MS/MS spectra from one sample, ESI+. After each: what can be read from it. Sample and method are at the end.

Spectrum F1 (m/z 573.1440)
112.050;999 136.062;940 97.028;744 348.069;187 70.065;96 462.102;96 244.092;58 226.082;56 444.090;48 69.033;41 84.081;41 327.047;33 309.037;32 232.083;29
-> [M+H]+ of C19H25N8O11P; a weak lead is Nc1ccn(C2OC(CO)C(O)C2OP(=O)(O)OCC2OC(n3cnc4c(N)ncnc43)C(O)C2O)c(=O)n1 or something close to it. Estimated probability 0.53. It comes off at 35 s.
Ranked candidates for C19H25N8O11P [M+H]+: Nc1ccn(C2OC(COP(=O)(O)OC3C(CO)OC(n4cnc5c(N)ncnc54)C3O)C(O)C2O)c(=O)n1 (0.30) | Nc1ccn(C2OC(CO)C(O)C2OP(=O)(O)OCC2OC(n3cnc4c(N)ncnc43)C(O)C2O)c(=O)n1 (0.14) | CpA, Nc1ccn(C2OC(CO)C(OP(=O)(O)OCC3OC(n4cnc5c(N)ncnc54)C(O)C3O)C2O)c(=O)n1 (0.12) | Nc1ccn(C2OC(COP(=O)(O)OC3C(O)C(CO)OC3n3cnc4c(N)ncnc43)C(O)C2O)c(=O)n1 (0.07) | not listed (0.37)
Fragment ions: 462.102 = C15H21N5O10P+ | 226.082 = C9H12N3O4+ | 136.062 = C5H6N5+ | 112.050 = C4H6N3O+ | 97.028 = C5H5O2+ | 84.081 = C5H10N+ | 70.065 = C4H8N+ | 69.033 = C4H5O+

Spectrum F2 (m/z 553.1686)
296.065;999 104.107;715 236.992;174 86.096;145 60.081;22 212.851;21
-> Low-mass fragments fit 104.107 C5H14NO+, 86.096 C5H12N+. Often a marker: 104.107 (choline); isomers are possible. It comes off at 17 s.

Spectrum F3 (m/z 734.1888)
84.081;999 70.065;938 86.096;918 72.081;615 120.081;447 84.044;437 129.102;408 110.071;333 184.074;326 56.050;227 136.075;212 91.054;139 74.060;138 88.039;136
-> Low-mass fragments fit 136.075 C8H10NO+, 129.102 C6H13N2O+, 120.081 C8H10N+, 110.071 C5H8N3+, 91.054 C7H7+, 88.039 C3H6NO2+, 86.096 C5H12N+, 84.081 C5H10N+, 84.044 C4H6NO+, 74.060 C3H8NO+, 72.081 C4H10N+, 70.065 C4H8N+, 56.050 C3H6N+. Often a marker: 136.075 (tyrosine immonium), 120.081 (phenylalanine immonium), 110.071 (histidine immonium); isomers are possible. It comes off at 358 s.

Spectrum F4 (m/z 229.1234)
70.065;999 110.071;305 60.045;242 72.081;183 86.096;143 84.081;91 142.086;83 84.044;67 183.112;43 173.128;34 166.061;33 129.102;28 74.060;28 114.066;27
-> Low-mass fragments fit 110.071 C5H8N3+, 72.081 C4H10N+, 70.065 C4H8N+. Often a marker: 110.071 (histidine immonium), 70.065 (proline immonium); isomers are possible. It comes off at 39 s.

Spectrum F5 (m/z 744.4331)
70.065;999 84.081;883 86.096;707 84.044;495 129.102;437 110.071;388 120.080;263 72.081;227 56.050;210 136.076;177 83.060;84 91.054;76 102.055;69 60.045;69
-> Low-mass fragments fit 136.076 C8H10NO+, 129.102 C6H13N2O+, 120.080 C8H10N+, 110.071 C5H8N3+, 102.055 C4H8NO2+, 91.054 C7H7+, 86.096 C5H12N+, 84.081 C5H10N+, 84.044 C4H6NO+, 83.060 C4H7N2+, 72.081 C4H10N+, 70.065 C4H8N+, 60.045 C2H6NO+, 56.050 C3H6N+. Often a marker: 136.076 (tyrosine immonium), 120.080 (phenylalanine immonium), 110.071 (histidine immonium); isomers are possible. It comes off at 374 s.

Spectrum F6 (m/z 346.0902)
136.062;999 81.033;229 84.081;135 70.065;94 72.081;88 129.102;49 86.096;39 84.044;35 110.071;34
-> [M+H]+ of C11H16N5O6P; a weak lead is COP(=O)(O)OCC1OC(n2cnc3c(N)ncnc32)CC1O or something close to it. Estimated probability 0.51. It comes off at 44 s.
Ranked candidates for C11H16N5O6P [M+H]+: COP(=O)(O)OCC1OC(n2cnc3c(N)ncnc32)CC1O (0.14) | COC1CC(n2cnc3c(N)ncnc32)OC1COP(=O)(O)O (0.13) | not listed (0.73)
Fragment ions: 136.062 = C5H6N5+ | 129.102 = C6H13N2O+ | 84.081 = C5H10N+ | 81.033 = C5H5O+ | 72.081 = C4H10N+ | 70.065 = C4H8N+

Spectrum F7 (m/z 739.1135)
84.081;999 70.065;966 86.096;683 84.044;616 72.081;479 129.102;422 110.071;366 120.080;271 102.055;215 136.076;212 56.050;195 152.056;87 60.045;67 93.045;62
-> Low-mass fragments fit 136.076 C8H10NO+, 129.102 C6H13N2O+, 120.080 C8H10N+, 110.071 C5H8N3+, 102.055 C4H8NO2+, 93.045 C5H5N2+, 86.096 C5H12N+, 84.081 C5H10N+, 84.044 C4H6NO+, 72.081 C4H10N+, 70.065 C4H8N+, 60.045 C2H6NO+, 56.050 C3H6N+. Often a marker: 136.076 (tyrosine immonium), 120.080 (phenylalanine immonium), 110.071 (histidine immonium); isomers are possible. It comes off at 373 s.

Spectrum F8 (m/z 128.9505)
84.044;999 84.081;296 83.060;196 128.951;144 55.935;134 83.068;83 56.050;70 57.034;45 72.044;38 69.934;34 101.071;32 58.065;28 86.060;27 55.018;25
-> Not annotated. It comes off at 388 s.

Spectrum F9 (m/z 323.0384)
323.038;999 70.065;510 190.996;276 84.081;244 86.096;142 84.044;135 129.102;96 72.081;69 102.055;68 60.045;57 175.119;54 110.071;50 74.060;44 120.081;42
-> Mass differences fit C5H8O4 to 190.996. Low-mass fragments fit 120.081 C8H10N+, 110.071 C5H8N3+, 102.055 C4H8NO2+, 86.096 C5H12N+, 84.081 C5H10N+, 84.044 C4H6NO+, 74.060 C3H8NO+, 72.081 C4H10N+, 70.065 C4H8N+, 60.045 C2H6NO+. Often a marker: 86.096 (leucine or isoleucine immonium), 84.081 (lysine or pipecolate immonium), 84.044 (glutamate or glutamine fragment); isomers are possible. Ranked ion formulas (unconfirmed): C8H12N4O8P+ (90% of fragment height). It comes off at 32 s.

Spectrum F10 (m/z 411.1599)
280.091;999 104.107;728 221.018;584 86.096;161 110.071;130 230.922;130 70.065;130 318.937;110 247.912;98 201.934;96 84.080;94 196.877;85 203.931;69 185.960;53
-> C15H27N2O11+; most likely C15H23NO11 as [M+NH4]+. No structure assigned. This ion alone may not settle the call. Estimated probability 0.86. It comes off at 17 s.
Fragment ions: 221.018 = C9H5N2O5+ | 104.107 = C5H14NO+ | 86.096 = C5H12N+ | 84.080 = C5H10N+ | 70.065 = C4H8N+

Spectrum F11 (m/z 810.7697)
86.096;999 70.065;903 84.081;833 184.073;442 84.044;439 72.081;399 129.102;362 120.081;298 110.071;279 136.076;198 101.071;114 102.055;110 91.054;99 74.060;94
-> Low-mass fragments fit 136.076 C8H10NO+, 129.102 C6H13N2O+, 120.081 C8H10N+, 110.071 C5H8N3+, 102.055 C4H8NO2+, 101.071 C4H9N2O+, 91.054 C7H7+, 86.096 C5H12N+, 84.081 C5H10N+, 84.044 C4H6NO+, 74.060 C3H8NO+, 72.081 C4H10N+, 70.065 C4H8N+. Often a marker: 136.076 (tyrosine immonium), 120.081 (phenylalanine immonium), 110.071 (histidine immonium); isomers are possible. It comes off at 355 s.

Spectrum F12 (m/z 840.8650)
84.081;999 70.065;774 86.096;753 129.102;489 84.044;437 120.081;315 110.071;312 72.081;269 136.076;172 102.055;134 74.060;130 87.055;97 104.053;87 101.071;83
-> Low-mass fragments fit 136.076 C8H10NO+, 129.102 C6H13N2O+, 120.081 C8H10N+, 110.071 C5H8N3+, 102.055 C4H8NO2+, 101.071 C4H9N2O+, 87.055 C3H7N2O+, 86.096 C5H12N+, 84.081 C5H10N+, 84.044 C4H6NO+, 74.060 C3H8NO+, 72.081 C4H10N+, 70.065 C4H8N+. Often a marker: 136.076 (tyrosine immonium), 120.081 (phenylalanine immonium), 110.071 (histidine immonium); isomers are possible. It comes off at 366 s.

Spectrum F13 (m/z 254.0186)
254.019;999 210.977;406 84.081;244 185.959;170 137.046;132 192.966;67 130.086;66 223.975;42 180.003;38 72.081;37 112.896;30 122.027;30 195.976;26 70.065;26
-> Best ion formula, uncertain: C5H14KNO6P+. This ion alone may not settle the call. Estimated probability 0.54. It comes off at 17 s.
Fragment ions: 254.019 = C5H14KNO6P+ (precursor) | 210.977 = C3H9KO6P+ loss of C2H5N | 195.976 = C2H8KNO5P+ loss of C3H6O | 192.966 = C3H7KO5P+ loss of C2H7NO | 84.081 = C5H10N+ | 72.081 = C4H10N+ | 70.065 = C4H8N+

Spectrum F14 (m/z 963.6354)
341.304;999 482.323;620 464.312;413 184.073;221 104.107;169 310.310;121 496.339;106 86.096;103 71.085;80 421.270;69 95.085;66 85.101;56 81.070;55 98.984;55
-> Best ion formula, uncertain: C46H97N2O14P2+. Estimated probability 0.87. It comes off at 184 s.
Fragment ions: 496.339 = C24H51NO7P+ | 482.323 = C23H49NO7P+ | 464.312 = C23H47NO6P+ | 341.304 = C21H41O3+ | 310.310 = C20H40NO+ | 184.073 = C5H15NO4P+ | 104.107 = C5H14NO+ | 98.984 = H4O4P+ | 95.085 = C7H11+ | 86.096 = C5H12N+ | 85.101 = C6H13+ | 81.070 = C6H9+ | 71.085 = C5H11+

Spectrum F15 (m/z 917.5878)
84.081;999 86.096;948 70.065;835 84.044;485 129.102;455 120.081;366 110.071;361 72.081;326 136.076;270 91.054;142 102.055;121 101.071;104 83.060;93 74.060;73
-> Low-mass fragments fit 136.076 C8H10NO+, 129.102 C6H13N2O+, 120.081 C8H10N+, 110.071 C5H8N3+, 102.055 C4H8NO2+, 101.071 C4H9N2O+, 91.054 C7H7+, 86.096 C5H12N+, 84.081 C5H10N+, 84.044 C4H6NO+, 83.060 C4H7N2+, 74.060 C3H8NO+, 72.081 C4H10N+, 70.065 C4H8N+. Often a marker: 136.076 (tyrosine immonium), 120.081 (phenylalanine immonium), 110.071 (histidine immonium); isomers are possible. It comes off at 357 s.

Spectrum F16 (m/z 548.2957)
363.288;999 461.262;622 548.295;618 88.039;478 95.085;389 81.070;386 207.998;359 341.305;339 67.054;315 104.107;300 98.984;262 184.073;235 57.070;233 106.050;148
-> Likely the lipid LPS 18:0 (C24H48NO9P, [M+Na]+). Estimated probability 0.87. It comes off at 230 s.
Fragment ions: 548.295 = C24H48NNaO9P+ (precursor) | 461.262 = C21H43NaO7P+ loss of C3H5NO2 | 363.288 = C23H39O3+ | 341.305 = C21H41O3+ | 207.998 = C3H8NNaO6P+ | 106.050 = C3H8NO3+ | 104.107 = C5H14NO+ | 95.085 = C7H11+ | 88.039 = C3H6NO2+ | 81.070 = C6H9+ | 67.054 = C5H7+ | 57.070 = C4H9+

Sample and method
Sample origin: Mus musculus
Mass spectrometer: Q Exactive
Sample metadata: setting: jejunum; distance from anus: 35 cm; health: Chagas disease; method: C8 reverse phase, positive mode, Q Exactive ddMS2; treatment: Trypanosoma cruzi infection; material: small intestine tissue; time: 12 days post infection
Data set: Mice GIMap Small-Intestine Positive
